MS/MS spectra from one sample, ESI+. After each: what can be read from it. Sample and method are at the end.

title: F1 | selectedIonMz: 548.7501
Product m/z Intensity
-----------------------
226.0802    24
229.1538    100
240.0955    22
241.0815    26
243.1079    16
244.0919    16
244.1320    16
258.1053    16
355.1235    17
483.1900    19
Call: No confident formula. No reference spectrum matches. Retention time: 3.2 min.

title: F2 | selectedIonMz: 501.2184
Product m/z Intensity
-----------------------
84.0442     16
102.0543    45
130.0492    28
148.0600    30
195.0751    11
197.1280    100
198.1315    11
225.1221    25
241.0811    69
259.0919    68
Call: Ion C21H33N4O10+, likely [M+H]+ of C21H32N4O10; structure open. Likely class: Polypeptides. (p = 0.89). Retention time: 2.9 min.
Chance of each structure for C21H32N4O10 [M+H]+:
  CC(C)CC(NC(=O)C1CCC(=O)N1)C(=O)NC(CCC(=O)O)C(=O)NC(CCC(=O)O)C(=O)O (in silico) 8%
  CCC(C)C(NC(=O)C1CCC(=O)N1)C(=O)NC(CCC(=O)O)C(=O)NC(CCC(=O)O)C(=O)O (in silico) 7%
  something else 85%
Peak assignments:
  259.0919 C10H15N2O6+
  241.0811 C10H13N2O5+
  225.1221 C11H17N2O3+
  197.1280 C10H17N2O2+
  195.0751 C9H11N2O3+
  148.0600 C5H10NO4+
  130.0492 C5H8NO3+
  102.0543 C4H8NO2+
  84.0442 C4H6NO+

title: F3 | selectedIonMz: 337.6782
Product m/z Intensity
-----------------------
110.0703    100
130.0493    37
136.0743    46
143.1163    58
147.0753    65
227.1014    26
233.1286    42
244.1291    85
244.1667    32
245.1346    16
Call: Fragments with one fitting formula: 130.0493 C5H8NO3+. No confident formula. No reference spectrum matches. Retention time: 3.1 min.

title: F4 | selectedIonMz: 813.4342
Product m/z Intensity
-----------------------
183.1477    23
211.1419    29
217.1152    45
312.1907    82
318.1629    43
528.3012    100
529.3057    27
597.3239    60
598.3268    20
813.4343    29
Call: Ion C36H61N8O13+, likely [M+H]+ of C36H60N8O13; structure open. (p = 0.81). Retention time: 3.4 min.
Peak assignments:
  813.4343 C36H61N8O13+ (precursor)
  211.1419 C11H19N2O2+
  183.1477 C10H19N2O+

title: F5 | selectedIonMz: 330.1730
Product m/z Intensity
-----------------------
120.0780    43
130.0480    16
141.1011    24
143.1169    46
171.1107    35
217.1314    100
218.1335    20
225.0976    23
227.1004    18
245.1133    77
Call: No confident formula. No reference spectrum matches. Retention time: 3.7 min.

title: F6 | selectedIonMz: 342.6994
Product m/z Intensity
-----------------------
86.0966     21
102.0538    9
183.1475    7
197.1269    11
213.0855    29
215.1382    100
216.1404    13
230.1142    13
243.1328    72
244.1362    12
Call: Fragments with one fitting formula: 102.0538 C4H8NO2+, 86.0966 C5H12N+. No confident formula. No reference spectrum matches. Retention time: 3.7 min.

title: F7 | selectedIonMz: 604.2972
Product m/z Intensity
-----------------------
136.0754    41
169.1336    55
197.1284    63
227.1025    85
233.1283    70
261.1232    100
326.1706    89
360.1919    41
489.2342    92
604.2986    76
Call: Likely beta-casochemotide-1, CC(C)C(NC(=O)C1CCCN1C(=O)C(N)Cc1ccc(O)cc1)C(=O)NC(CCC(=O)O)C(=O)N1CCCC1C(=O)O or a close isomer (C29H41N5O9, [M+H]+). Likely class: Polypeptides. (p = 0.74). Retention time: 3.2 min.
Chance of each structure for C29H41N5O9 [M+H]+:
  beta-casochemotide-1, CC(C)C(NC(=O)C1CCCN1C(=O)C(N)Cc1ccc(O)cc1)C(=O)NC(CCC(=O)O)C(=O)N1CCCC1C(=O)O 74%
  something else 26%
Peak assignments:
  604.2986 C29H42N5O9+ (precursor)
  261.1232 C14H17N2O3+
  233.1283 C13H17N2O2+
  227.1025 C10H15N2O4+
  197.1284 C10H17N2O2+
  169.1336 C9H17N2O+
  136.0754 C8H10NO+

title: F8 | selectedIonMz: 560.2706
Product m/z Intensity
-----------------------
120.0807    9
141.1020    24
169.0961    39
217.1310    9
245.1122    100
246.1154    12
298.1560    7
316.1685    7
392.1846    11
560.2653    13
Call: Likely CC(N)C(=O)N1CCCC1C(=O)NC(Cc1ccccc1)C(=O)N1CCCC1C(=O)NC(CCC(=O)O)C(=O)O or a close isomer (C27H37N5O8, [M+H]+). Likely class: Polypeptides. (p = 0.76). Retention time: 3.3 min.
Chance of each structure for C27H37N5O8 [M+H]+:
  CC(N)C(=O)N1CCCC1C(=O)NC(Cc1ccccc1)C(=O)N1CCCC1C(=O)NC(CCC(=O)O)C(=O)O 76%
  something else 24%
Peak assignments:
  392.1846 C24H26NO4+
  298.1560 C22H20N+
  245.1122 C10H17N2O5+
  217.1310 C13H17N2O+
  169.0961 C8H13N2O2+
  141.1020 C7H13N2O+
  120.0807 C8H10N+

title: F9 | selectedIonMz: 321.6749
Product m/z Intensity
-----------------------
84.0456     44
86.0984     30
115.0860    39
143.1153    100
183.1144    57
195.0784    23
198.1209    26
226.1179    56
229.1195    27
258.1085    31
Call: Fragments with one fitting formula: 115.0860 C5H11N2O+. No confident formula. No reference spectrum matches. Retention time: 3.4 min.

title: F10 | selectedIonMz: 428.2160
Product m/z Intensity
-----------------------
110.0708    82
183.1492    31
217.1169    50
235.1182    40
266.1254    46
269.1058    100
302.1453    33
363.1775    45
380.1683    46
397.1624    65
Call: No confident formula. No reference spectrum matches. Retention time: 2.9 min.

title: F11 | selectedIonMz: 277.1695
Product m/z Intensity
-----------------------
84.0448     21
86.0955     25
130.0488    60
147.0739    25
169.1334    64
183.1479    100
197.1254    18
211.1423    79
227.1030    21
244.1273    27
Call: Fragments with one fitting formula: 169.1334 C9H17N2O+, 86.0955 C5H12N+, 84.0448 C4H6NO+. No confident formula. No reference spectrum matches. Retention time: 3.1 min.

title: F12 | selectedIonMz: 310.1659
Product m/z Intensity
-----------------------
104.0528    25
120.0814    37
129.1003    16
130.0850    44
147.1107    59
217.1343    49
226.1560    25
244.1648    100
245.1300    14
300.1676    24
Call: No confident formula. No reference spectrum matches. Retention time: 3.2 min.

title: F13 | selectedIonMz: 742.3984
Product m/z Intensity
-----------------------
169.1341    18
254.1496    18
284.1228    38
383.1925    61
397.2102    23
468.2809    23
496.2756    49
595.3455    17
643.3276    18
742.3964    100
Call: Tentatively CCC(C)C(NC(=O)C(CCC(=O)O)NC(=O)CNC(=O)C1CCCN1C(=O)C(N)C(C)C)C(=O)NC(C(=O)NC(CCC(=O)O)C(=O)O)C(C)C or a related isomer (C33H55N7O12, [M+H]+). (p = 0.50). Retention time: 3.3 min.
Chance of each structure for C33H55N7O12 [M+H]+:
  CCC(C)C(NC(=O)C(CCC(=O)O)NC(=O)CNC(=O)C1CCCN1C(=O)C(N)C(C)C)C(=O)NC(C(=O)NC(CCC(=O)O)C(=O)O)C(C)C 29%
  something else 71%
Peak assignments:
  742.3964 C33H56N7O12+ (precursor)
  643.3276 C28H47N6O11+ loss of C5H9NO

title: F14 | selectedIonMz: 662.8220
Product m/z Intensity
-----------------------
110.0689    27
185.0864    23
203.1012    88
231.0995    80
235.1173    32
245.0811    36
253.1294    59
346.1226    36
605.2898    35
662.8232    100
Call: No confident formula. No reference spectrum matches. Retention time: 3.3 min.

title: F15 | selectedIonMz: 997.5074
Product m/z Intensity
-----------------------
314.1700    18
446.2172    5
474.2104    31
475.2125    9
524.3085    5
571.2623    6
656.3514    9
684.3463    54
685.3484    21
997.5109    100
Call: Best ion formula, uncertain: C46H69N12O13+. A better scan would help confirm this. (p = 0.72). Retention time: 3.3 min.

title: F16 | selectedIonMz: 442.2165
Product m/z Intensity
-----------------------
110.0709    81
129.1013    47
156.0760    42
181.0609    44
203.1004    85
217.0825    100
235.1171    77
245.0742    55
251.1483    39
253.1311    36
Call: No confident formula. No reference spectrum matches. Retention time: 3.1 min.

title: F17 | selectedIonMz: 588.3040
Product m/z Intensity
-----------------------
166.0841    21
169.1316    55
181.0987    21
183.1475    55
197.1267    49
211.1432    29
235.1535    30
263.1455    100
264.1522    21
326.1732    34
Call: Tentatively CC(C)C(NC(=O)C1CCCN1)C(=O)NC(CCC(=O)O)C(=O)N1CCCC1C(=O)NC(Cc1ccccc1)C(=O)O or a related isomer (C29H41N5O8, [M+H]+). (p = 0.50). Retention time: 3.8 min.
Chance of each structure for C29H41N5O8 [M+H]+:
  CC(C)C(NC(=O)C1CCCN1)C(=O)NC(CCC(=O)O)C(=O)N1CCCC1C(=O)NC(Cc1ccccc1)C(=O)O 12%
  something else 88%
Peak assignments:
  326.1732 C20H24NO3+
  264.1522 C10H22N3O5+
  211.1432 C11H19N2O2+
  197.1267 C10H17N2O2+
  183.1475 C10H19N2O+
  181.0987 C14H13+
  169.1316 C9H17N2O+

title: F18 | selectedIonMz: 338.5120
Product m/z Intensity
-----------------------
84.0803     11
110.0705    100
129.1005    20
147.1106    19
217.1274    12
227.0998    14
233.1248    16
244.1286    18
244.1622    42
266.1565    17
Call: Fragments with one fitting formula: 84.0803 C5H10N+. No confident formula. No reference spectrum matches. Retention time: 3.1 min.

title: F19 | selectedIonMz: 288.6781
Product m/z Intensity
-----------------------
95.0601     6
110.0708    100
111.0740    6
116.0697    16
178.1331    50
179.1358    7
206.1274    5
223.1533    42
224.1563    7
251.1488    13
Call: No confident formula. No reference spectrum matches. Retention time: 3.7 min.

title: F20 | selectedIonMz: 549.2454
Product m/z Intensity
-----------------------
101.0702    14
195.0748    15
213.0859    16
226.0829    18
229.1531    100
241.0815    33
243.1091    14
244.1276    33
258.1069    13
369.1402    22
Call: Fragments with one fitting formula: 101.0702 C4H9N2O+. No confident formula. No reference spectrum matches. Retention time: 3.1 min.

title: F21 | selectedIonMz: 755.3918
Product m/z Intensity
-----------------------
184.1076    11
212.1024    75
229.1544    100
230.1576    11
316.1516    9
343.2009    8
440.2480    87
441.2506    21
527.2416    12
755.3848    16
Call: Ion C33H55N8O12+, likely [M+H]+ of C33H54N8O12; structure open. (p = 0.86). Retention time: 3.8 min.
Peak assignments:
  755.3848 C33H55N8O12+ (precursor)
  229.1544 C11H21N2O3+
  212.1024 C9H14N3O3+
  184.1076 C8H14N3O2+

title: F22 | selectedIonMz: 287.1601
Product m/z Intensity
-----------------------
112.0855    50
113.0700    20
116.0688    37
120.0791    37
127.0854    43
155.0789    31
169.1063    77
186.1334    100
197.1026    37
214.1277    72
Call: Fragments with one fitting formula: 116.0688 C5H10NO2+, 113.0700 C5H9N2O+. No confident formula. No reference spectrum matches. Retention time: 3.1 min.

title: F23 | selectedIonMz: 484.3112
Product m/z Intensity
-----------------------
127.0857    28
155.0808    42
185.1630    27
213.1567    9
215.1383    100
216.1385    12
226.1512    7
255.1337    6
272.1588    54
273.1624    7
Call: Tentatively CC(C)CC(NC(=O)C(N)C(C)C)C(=O)NCC(=O)N1CCCC1C(=O)NC(C(=O)O)C(C)C or a related isomer (C23H41N5O6, [M+H]+). Likely class: Polypeptides. (p = 0.51). Retention time: 3.4 min.
Chance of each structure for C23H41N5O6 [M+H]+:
  CC(C)CC(NC(=O)C(N)C(C)C)C(=O)NCC(=O)N1CCCC1C(=O)NC(C(=O)O)C(C)C 20%
  CCC(C)C(NC(=O)C(N)C(C)C)C(=O)NCC(=O)N1CCCC1C(=O)NC(C(=O)O)C(C)C (in silico) 4%
  CCC(C)C(N)C(=O)NC(C(=O)NCC(=O)N1CCCC1C(=O)NC(C(=O)O)C(C)C)C(C)C (in silico) 3%
  something else 73%
Peak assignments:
  272.1588 C12H22N3O4+
  255.1337 C12H19N2O4+
  226.1512 C6H20N5O4+
  216.1385 C14H18NO+
  215.1383 C10H19N2O3+
  185.1630 C10H21N2O+
  155.0808 C7H11N2O2+
  127.0857 C6H11N2O+

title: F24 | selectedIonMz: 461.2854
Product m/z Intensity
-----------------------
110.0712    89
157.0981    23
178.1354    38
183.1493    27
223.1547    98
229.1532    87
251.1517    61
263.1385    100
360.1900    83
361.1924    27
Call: No confident formula. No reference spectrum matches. Retention time: 3.6 min.

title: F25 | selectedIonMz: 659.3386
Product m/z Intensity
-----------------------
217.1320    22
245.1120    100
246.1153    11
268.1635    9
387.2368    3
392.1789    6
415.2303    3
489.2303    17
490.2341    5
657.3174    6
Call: Likely CC(NC(=O)C(N)C(C)C)C(=O)N1CCCC1C(=O)NC(Cc1ccccc1)C(=O)N1CCCC1C(=O)NC(CCC(=O)O)C(=O)O or a close isomer (C32H46N6O9, [M+H]+). Likely class: Carboxylic acids and derivatives. (p = 0.80). Retention time: 3.6 min.
Chance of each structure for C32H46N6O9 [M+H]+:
  CC(NC(=O)C(N)C(C)C)C(=O)N1CCCC1C(=O)NC(Cc1ccccc1)C(=O)N1CCCC1C(=O)NC(CCC(=O)O)C(=O)O 80%
  something else 20%
Peak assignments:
  392.1789 C19H26N3O6+
  268.1635 C13H22N3O3+
  217.1320 C13H17N2O+

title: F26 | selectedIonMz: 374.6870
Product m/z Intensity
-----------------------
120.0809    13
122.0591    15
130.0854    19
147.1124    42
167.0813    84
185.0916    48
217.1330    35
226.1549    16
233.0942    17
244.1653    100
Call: Fragments with one fitting formula: 120.0809 C8H10N+. No confident formula. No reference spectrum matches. Retention time: 3.4 min.

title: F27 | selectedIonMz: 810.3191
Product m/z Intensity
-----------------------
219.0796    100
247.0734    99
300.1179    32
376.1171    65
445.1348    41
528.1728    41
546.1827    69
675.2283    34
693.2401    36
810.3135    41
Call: Best ion formula, uncertain: C31H52N7O16S+. (p = 0.66). Retention time: 2.9 min.
Chance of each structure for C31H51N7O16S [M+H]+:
  CSCCC(NC(=O)C(N)CC(=O)O)C(=O)NC(CCC(=O)O)C(=O)NC(CO)C(=O)NC(C(=O)NC(CCC(=O)O)C(=O)NC(C(=O)O)C(C)C)C(C)O (in silico) 12%
  something else 88%

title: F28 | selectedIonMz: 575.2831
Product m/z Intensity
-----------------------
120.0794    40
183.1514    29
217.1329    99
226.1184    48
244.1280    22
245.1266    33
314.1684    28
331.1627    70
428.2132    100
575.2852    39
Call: Tentatively NC(=O)CCC(NC(=O)C1CCCN1C(=O)C1CCCN1C(=O)C(N)Cc1ccccc1)C(=O)NC(CO)C(=O)O or a related isomer (C27H38N6O8, [M+H]+). Likely class: Polypeptides. (p = 0.52). Retention time: 3.2 min.
Chance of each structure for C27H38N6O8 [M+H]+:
  NC(=O)CCC(NC(=O)C1CCCN1C(=O)C1CCCN1C(=O)C(N)Cc1ccccc1)C(=O)NC(CO)C(=O)O 43%
  something else 57%
Peak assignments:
  575.2852 C27H39N6O8+ (precursor)
  331.1627 C18H23N2O4+
  314.1684 C14H24N3O5+
  245.1266 C14H17N2O2+
  244.1280 C10H18N3O4+
  217.1329 C13H17N2O+
  120.0794 C8H10N+

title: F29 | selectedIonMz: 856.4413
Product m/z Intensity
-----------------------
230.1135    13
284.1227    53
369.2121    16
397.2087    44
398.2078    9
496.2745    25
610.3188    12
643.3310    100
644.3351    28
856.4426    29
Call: Ion C37H62N9O14+, likely [M+H]+ of C37H61N9O14; structure open. Likely class: Carboxylic acids and derivatives. (p = 0.85). Retention time: 3.5 min.
Chance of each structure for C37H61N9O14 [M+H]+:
  CCC(C)C(NC(=O)C(CCC(=O)O)NC(=O)CNC(=O)C1CCCN1C(=O)C(NC(=O)C(N)CC(N)=O)C(C)C)C(=O)NC(C(=O)NC(CCC(=O)O)C(=O)O)C(C)C (in silico) 7%
  CC(C)CC(NC(=O)C(CCC(=O)O)NC(=O)CNC(=O)C1CCCN1C(=O)C(NC(=O)C(N)CC(N)=O)C(C)C)C(=O)NC(C(=O)NC(CCC(=O)O)C(=O)O)C(C)C (in silico) 4%
  something else 89%

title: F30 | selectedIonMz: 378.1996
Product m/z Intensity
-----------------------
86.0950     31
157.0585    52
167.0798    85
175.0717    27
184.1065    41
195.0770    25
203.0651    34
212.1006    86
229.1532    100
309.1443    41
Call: Likely magnesium adduct ion: MgC18H30N2O5+. (p = 0.60). Retention time: 3.8 min.

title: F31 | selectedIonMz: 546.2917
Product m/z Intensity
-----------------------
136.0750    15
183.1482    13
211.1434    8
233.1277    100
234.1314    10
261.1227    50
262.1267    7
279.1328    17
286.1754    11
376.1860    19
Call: Tentatively CC(N)C(=O)NC(C(=O)N1CCCC1C(=O)NC(Cc1ccc(O)cc1)C(=O)N1CCCC1C(=O)O)C(C)C or a related isomer (C27H39N5O7, [M+H]+). Likely class: Polypeptides. (p = 0.63). Retention time: 3.3 min.
Chance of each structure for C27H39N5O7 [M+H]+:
  CC(N)C(=O)NC(C(=O)N1CCCC1C(=O)NC(Cc1ccc(O)cc1)C(=O)N1CCCC1C(=O)O)C(C)C 63%
  something else 37%
Peak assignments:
  286.1754 C13H24N3O4+
  279.1328 C14H19N2O4+
  261.1227 C14H17N2O3+
  233.1277 C13H17N2O2+
  211.1434 C11H19N2O2+
  183.1482 C10H19N2O+
  136.0750 C8H10NO+

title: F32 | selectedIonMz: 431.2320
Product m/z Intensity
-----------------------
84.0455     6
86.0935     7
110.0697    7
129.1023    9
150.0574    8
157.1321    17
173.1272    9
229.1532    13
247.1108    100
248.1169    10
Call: Tentatively CSCCC(NC(=O)C1CCCN1C(=O)C(CC(C)C)NC(=O)C(C)N)C(=O)O or a related isomer (C19H34N4O5S, [M+H]+). Likely class: Polypeptides. A better scan would help confirm this. (p = 0.51). Retention time: 3.3 min.
Chance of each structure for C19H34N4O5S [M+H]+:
  CCC(C)C(NC(=O)C(C)N)C(=O)N1CCCC1C(=O)NC(CCSC)C(=O)O 30%
  CSCCC(NC(=O)C1CCCN1C(=O)C(CC(C)C)NC(=O)C(C)N)C(=O)O 15%
  something else 55%
Peak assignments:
  247.1108 C10H19N2O3S+
  229.1532 C11H21N2O3+
  173.1272 C8H17N2O2+
  157.1321 C8H17N2O+
  150.0574 C5H12NO2S+
  129.1023 C6H13N2O+
  110.0697 C5H8N3+

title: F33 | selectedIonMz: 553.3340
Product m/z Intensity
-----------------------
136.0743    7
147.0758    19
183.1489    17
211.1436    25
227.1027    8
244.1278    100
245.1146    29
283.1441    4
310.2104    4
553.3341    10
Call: Tentatively CC(C)CC(N)C(=O)N1CCCC1C(=O)NC(C(=O)N1CCCC1C(=O)NC(CCC(N)=O)C(=O)O)C(C)C or a related isomer (C26H44N6O7, [M+H]+). (p = 0.58). Retention time: 3.1 min.
Chance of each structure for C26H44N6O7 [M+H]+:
  CC(C)CC(N)C(=O)N1CCCC1C(=O)NC(C(=O)N1CCCC1C(=O)NC(CCC(N)=O)C(=O)O)C(C)C 58%
  CCC(C)C(N)C(=O)N1CCCC1C(=O)NC(C(=O)N1CCCC1C(=O)NC(CCC(N)=O)C(=O)O)C(C)C (in silico) 5%
  something else 37%
Peak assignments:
  553.3341 C26H45N6O7+ (precursor)
  244.1278 C10H18N3O4+
  211.1436 C11H19N2O2+
  183.1489 C10H19N2O+
  147.0758 C5H11N2O3+
  136.0743 C8H10NO+

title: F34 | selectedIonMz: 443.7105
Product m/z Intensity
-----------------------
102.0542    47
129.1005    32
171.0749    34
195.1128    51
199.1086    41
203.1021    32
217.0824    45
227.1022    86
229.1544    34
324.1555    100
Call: Fragments with one fitting formula: 102.0542 C4H8NO2+. No confident formula. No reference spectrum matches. Retention time: 3.1 min.

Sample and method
Organism or sample type: Staphylococcus aureus
Mass spectrometer: impact
This injection: time: 1.50 h; medium: RPMI + 10% LB; strain: D592; method: positive polarity, MS2
Study: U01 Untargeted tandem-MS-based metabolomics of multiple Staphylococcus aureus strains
